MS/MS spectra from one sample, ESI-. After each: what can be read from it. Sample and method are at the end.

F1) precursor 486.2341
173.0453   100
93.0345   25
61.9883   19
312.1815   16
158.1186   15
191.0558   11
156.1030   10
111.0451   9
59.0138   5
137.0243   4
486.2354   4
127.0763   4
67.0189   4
Fragments with one fitting formula: 156.1030 C8H14NO2-, 111.0451 C6H7O2-, 93.0345 C6H5O-, 59.0138 C2H3O2-. Possible markers: 93.0345 (phenolate). Formula: undetermined. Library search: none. CE 27.5.

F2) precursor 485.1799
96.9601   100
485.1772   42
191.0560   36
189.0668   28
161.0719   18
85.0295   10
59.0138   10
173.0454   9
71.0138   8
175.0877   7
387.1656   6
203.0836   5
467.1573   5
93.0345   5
Fragments with one fitting formula: 93.0345 C6H5O-, 85.0295 C4H5O2-, 71.0138 C3H3O2-, 59.0138 C2H3O2-. Formula: undetermined. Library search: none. CE 27.5.

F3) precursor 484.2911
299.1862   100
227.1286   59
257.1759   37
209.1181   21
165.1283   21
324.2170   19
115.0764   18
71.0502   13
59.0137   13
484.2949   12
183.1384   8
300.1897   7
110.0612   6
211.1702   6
Fragments with one fitting formula: 115.0764 C6H11O2-, 110.0612 C6H8NO-, 71.0502 C4H7O-, 59.0137 C2H3O2-. Formula: undetermined. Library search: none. CE 27.5.

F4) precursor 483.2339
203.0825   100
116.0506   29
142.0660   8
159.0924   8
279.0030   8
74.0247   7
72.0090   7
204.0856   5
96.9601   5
Fragments with one fitting formula: 116.0506 C8H6N-, 74.0247 C2H4NO2-, 72.0090 C2H2NO2-. Formula: undetermined. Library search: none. CE 27.5.

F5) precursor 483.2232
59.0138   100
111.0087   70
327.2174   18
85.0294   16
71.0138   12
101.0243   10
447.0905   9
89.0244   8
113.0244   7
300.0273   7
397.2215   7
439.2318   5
Ion C24H35O10-, likely [M-H]- of C24H36O10; structure open. (p = 0.89). CE 27.5.
Peaks: 59.0138 C2H3O2-; 71.0138 C3H3O2-; 85.0294 C4H5O2-; 89.0244 C3H5O3-; 101.0243 C4H5O3-; 111.0087 C5H3O3-; 113.0244 C5H5O3-; 327.2174 C18H31O5-

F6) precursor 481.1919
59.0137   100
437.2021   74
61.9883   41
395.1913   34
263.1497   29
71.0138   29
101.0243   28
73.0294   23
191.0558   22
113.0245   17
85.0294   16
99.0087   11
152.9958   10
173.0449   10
Losses from the precursor: CO2 to 437.2021, C3H2O3 to 395.1913. Fragments with one fitting formula: 113.0245 C5H5O3-, 101.0243 C4H5O3-, 99.0087 C4H3O3-, 85.0294 C4H5O2-, 73.0294 C3H5O2-, 71.0138 C3H3O2-, 59.0137 C2H3O2-. Possible markers: 113.0245 (hexuronic acid or hexose fragment). Formula: undetermined. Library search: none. CE 27.5.

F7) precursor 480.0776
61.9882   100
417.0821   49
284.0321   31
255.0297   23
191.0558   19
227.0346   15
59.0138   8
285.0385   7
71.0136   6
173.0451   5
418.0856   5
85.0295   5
Fragments with one fitting formula: 71.0136 C3H3O2-, 59.0138 C2H3O2-. Formula: undetermined. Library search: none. CE 27.5.

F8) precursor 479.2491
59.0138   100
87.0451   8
Fragments with one fitting formula: 87.0451 C4H7O2-, 59.0138 C2H3O2-. Formula: undetermined. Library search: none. CE 27.5.

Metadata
Source given for the study: Calystegia hederacea
Acquired on: Q Exactive
Title: Reference metabolome of Calystegia hederacea, several tissues, redundant spectra removed
